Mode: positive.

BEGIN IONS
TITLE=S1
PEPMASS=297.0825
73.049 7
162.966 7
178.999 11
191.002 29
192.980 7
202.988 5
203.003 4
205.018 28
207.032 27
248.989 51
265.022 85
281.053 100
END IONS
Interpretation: Reads as siloxane background ion. Elutes at 7.4 min.

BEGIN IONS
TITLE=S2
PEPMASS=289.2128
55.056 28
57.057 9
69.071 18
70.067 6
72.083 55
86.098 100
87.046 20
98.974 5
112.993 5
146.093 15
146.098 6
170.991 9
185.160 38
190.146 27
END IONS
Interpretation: Ion formula C14H29N2O4+; adduct and structure open. This scan alone may not settle the call. Elutes at 7.4 min.

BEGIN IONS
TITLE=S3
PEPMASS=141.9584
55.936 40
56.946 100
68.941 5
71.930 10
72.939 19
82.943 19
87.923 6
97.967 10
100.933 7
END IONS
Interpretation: Reads as inorganic or metal-containing ion. Elutes at 7.5 min.

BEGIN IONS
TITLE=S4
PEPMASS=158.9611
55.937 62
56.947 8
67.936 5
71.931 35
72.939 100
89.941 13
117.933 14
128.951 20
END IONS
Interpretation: Reads as inorganic or metal-containing ion. Elutes at 7.5 min.

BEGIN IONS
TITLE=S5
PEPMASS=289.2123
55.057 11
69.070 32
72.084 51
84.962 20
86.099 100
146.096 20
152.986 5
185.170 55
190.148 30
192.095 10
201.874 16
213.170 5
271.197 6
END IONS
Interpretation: Tentative composition C14H29N2O4+. This scan alone may not settle the call. Some main peaks are unassigned, so the spectrum may be mixed. Elutes at 7.5 min.

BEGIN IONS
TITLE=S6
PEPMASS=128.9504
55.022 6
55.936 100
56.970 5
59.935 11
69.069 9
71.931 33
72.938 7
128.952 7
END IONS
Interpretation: Reads as inorganic or metal-containing ion. Elutes at 7.5 min.

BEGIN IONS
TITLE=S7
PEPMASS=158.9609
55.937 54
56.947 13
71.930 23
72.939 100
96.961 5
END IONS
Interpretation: Reads as inorganic or metal-containing ion. Elutes at 7.5 min.

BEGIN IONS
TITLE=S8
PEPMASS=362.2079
70.067 15
72.083 19
103.051 6 C3H7N2O2+
116.071 29 C5H10NO2+
120.081 100 C8H10N+
219.144 33
219.158 16 C11H23O4+
247.147 25
362.210 5 precursor
END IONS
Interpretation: Likely formula C19H27N3O4 ([M+H]+, ion C19H28N3O4+). Class: Carboxylic acids and derivatives. This scan alone may not settle the call. Elutes at 7.5 min.
Chance of each structure for C19H27N3O4 [M+H]+: Phe-Val-Pro, CC(C)C(NC(=O)C(N)Cc1ccccc1)C(=O)N1CCCC1C(=O)O (0.08); Val-Phe-Pro, CC(C)C(N)C(=O)NC(Cc1ccccc1)C(=O)N1CCCC1C(=O)O (0.06); something else (0.86)

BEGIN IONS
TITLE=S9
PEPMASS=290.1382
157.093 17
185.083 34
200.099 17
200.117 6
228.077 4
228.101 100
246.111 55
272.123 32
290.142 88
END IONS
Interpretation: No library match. Ranked ion formulas (unconfirmed): C16H20NO4+, score 0.88. If right, neutral C16H19NO4, [M+H]+. If C16H20NO4+: main product ions: 246.111 C14H16NO3+, 228.101 C14H14NO2+. Elutes at 7.5 min.

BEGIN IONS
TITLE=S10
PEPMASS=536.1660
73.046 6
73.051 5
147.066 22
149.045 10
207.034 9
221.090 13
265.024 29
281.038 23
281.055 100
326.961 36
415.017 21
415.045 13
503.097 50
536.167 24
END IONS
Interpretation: Reads as siloxane background ion. This scan alone may not settle the call. Elutes at 7.5 min.

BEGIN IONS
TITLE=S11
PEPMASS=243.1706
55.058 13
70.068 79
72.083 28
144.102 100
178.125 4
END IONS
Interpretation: Tentatively CCOC(=O)C1CCCN1C(=O)C(N)C(C)C or a related isomer (C12H22N2O3, [M+H]+). Some main peaks are unassigned, so the spectrum may be mixed. Elutes at 7.6 min.

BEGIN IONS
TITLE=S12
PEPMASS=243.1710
55.057 17
70.067 95
72.082 38 C4H10N+
144.101 100 C7H14NO2+
END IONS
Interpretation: Tentatively CCOC(=O)C1CCCN1C(=O)C(N)C(C)C or a related isomer (C12H22N2O3, [M+H]+). Class: Carboxylic acids and derivatives. Elutes at 7.6 min.
Chance of each structure for C12H22N2O3 [M+H]+: CCOC(=O)C1CCCN1C(=O)C(N)C(C)C (0.66); something else (0.34)

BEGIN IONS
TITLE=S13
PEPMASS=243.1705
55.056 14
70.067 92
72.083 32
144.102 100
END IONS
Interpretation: Tentatively CCOC(=O)C1CCCN1C(=O)C(N)C(C)C or a related isomer (C12H22N2O3, [M+H]+). Some main peaks are unassigned, so the spectrum may be mixed. Elutes at 7.6 min.

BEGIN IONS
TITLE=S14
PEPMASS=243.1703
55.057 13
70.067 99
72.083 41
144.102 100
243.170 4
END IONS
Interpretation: Tentatively CCOC(=O)C1CCCN1C(=O)C(N)C(C)C or a related isomer (C12H22N2O3, [M+H]+). Some main peaks are unassigned, so the spectrum may be mixed. Elutes at 7.6 min.

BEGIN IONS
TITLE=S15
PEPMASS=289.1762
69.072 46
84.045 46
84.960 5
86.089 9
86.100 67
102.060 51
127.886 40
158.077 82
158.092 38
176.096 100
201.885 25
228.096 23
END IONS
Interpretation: Tentative composition C13H25N2O5+. The call may need more than this one scan. Some main peaks are unassigned, so the spectrum may be mixed. Elutes at 7.6 min.

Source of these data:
Source given for the study: vinegar
MS platform: Agilent 5977B,  TripleTOF5600
Material: commercial vinegar
Dataset: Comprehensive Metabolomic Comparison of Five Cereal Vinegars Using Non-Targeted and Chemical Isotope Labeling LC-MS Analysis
Keywords: GC-MS, LC-MS
